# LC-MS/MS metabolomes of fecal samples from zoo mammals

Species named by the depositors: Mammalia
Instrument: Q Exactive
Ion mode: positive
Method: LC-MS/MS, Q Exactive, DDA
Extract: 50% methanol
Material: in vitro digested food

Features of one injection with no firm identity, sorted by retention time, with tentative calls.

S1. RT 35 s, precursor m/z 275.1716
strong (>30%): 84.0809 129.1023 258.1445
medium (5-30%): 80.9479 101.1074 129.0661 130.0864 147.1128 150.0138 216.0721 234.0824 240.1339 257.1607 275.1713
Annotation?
[M+H]+ of C11H22N4O4; a weak lead is Gln-Lys, NCCCCC(NC(=O)C(N)CCC(N)=O)C(=O)O or something close to it. Likely class: Carboxylic acids and derivatives.
Fragment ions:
- 84.0809: C5H10N+ (C6H13N3O4 lost)
- 101.1074: C5H13N2+ (C6H10N2O4 lost)
- 129.0661: C5H9N2O2+ (C6H14N2O2 lost)
- 129.1023: C6H13N2O+ (C5H10N2O3 lost)
- 130.0864: C6H12NO2+ (C5H11N3O2 lost)
- 147.1128: C6H15N2O2+ (C5H8N2O2 lost)
- 240.1339: C11H18N3O3+ (H2O + NH3 lost)
- 257.1607: C11H21N4O3+ (H2O lost)
- 258.1445: C11H20N3O4+ (NH3 lost)
- 275.1713: C11H23N4O4+ precursor
Ranked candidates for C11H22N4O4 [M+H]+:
- 0.62 Gln-Lys, NCCCCC(NC(=O)C(N)CCC(N)=O)C(=O)O
- 0.04 Lys-Gln, NCCCCC(N)C(=O)NC(CCC(N)=O)C(=O)O
- 0.34 something else

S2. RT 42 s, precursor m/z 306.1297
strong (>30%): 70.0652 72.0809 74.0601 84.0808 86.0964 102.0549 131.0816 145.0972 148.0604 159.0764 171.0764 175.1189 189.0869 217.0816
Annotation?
Best ion formula, uncertain: C11H20N3O7+.
Fragment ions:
- 70.0652: C4H8N+
- 72.0809: C4H10N+
- 74.0601: C3H8NO+
- 84.0808: C5H10N+
- 86.0964: C5H12N+
- 102.0549: C4H8NO2+
- 131.0816: C5H11N2O2+ (C6H9NO5 lost)
- 145.0972: C6H13N2O2+ (C5H7NO5 lost)
- 148.0604: C5H10NO4+ (C6H10N2O3 lost)
- 159.0764: C6H11N2O3+ (C5H9NO4 lost)
- 171.0764: C7H11N2O3+ (C4H9NO4 lost)
- 189.0869: C7H13N2O4+ (C4H7NO3 lost)
- 217.0816: C8H13N2O5+ (C3H7NO2 lost)
Ranked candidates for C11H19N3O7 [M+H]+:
- 0.15 Thr-Gly-Glu, CC(O)C(N)C(=O)NCC(=O)NC(CCC(=O)O)C(=O)O
- 0.10 Ser-Glu-Ala, CC(NC(=O)C(CCC(=O)O)NC(=O)C(N)CO)C(=O)O
- 0.10 Thr-Asp-Ala, CC(NC(=O)C(CC(=O)O)NC(=O)C(N)C(C)O)C(=O)O
- 0.06 Ala-Ser-Glu, CC(N)C(=O)NC(CO)C(=O)NC(CCC(=O)O)C(=O)O
- 0.04 Ser-Ala-Glu, CC(NC(=O)C(N)CO)C(=O)NC(CCC(=O)O)C(=O)O
- 0.55 something else

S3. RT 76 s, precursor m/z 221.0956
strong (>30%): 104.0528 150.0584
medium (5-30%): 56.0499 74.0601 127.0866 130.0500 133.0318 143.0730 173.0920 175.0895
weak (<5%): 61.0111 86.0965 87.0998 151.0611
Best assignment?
[M+H]+ of C8H16N2O3S; probably Alanyl-methionine, CSCCC(NC(=O)C(C)N)C(=O)O or a near isomer. Likely class: Carboxylic acids and derivatives.
Fragment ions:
- 56.0499: C3H6N+ (C5H11NO3S lost)
- 74.0601: C3H8NO+ (C5H9NO2S lost)
- 104.0528: C4H10NS+ (C4H7NO3 lost)
- 127.0866: C6H11N2O+ (C2H6O2S lost)
- 130.0500: C5H8NO3+ (C3H9NS lost)
- 133.0318: C5H9O2S+ (C3H8N2O lost)
- 150.0584: C5H12NO2S+ (C3H5NO lost)
- 173.0920: C7H13N2O3+ (CH4S lost)
- 175.0895: C7H15N2OS+ (CH2O2 lost)
Ranked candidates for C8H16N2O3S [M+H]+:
- 0.73 Alanyl-methionine, CSCCC(NC(=O)C(C)N)C(=O)O
- 0.27 something else
